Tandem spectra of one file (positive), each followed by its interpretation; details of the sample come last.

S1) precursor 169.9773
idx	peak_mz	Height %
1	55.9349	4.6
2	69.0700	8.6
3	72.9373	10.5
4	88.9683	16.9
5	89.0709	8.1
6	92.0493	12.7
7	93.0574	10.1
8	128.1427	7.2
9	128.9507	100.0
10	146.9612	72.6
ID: Likely inorganic or metal-containing ion. Retention time: 550 s.

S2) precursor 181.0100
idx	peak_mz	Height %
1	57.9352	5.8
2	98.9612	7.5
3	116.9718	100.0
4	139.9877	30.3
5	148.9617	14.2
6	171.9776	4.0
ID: Likely inorganic or metal-containing ion. Retention time: 554 s.

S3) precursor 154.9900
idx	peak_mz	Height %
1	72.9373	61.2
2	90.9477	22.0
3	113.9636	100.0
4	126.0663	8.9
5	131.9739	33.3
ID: Likely inorganic or metal-containing ion. Retention time: 556 s.

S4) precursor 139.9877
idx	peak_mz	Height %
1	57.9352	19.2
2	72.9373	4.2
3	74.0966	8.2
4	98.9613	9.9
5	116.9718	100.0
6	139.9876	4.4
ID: Likely inorganic or metal-containing ion. This scan alone may not settle the call. Retention time: 557 s.

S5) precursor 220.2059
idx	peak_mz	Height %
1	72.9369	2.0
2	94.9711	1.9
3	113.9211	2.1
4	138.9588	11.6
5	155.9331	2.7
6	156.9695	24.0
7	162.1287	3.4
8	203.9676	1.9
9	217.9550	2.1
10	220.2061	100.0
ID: Likely inorganic or metal-containing ion. Retention time: 558 s.

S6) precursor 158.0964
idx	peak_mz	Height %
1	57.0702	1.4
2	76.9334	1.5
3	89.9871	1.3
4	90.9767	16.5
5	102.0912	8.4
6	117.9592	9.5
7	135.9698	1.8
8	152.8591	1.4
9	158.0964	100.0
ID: Likely inorganic or metal-containing ion. This scan alone may not settle the call. Retention time: 559 s.

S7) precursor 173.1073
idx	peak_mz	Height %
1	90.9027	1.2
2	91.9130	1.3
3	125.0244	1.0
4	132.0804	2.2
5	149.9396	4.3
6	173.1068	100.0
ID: Ion formula C11H13N2+; adduct and structure open. This scan alone may not settle the call. Retention time: 560 s.

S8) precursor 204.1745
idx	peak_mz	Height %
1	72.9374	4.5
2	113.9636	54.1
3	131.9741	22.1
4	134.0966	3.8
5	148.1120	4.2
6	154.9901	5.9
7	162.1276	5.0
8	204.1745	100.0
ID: Ion formula probably C14H22N+. This scan alone may not settle the call. Retention time: 561 s.

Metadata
Mass spectrometer: Q Exactive
Run type: blank
Method: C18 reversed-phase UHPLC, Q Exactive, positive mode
Study: SEED - Rat Cecum
Tags: SEED, CMI, rat, cecum
Repository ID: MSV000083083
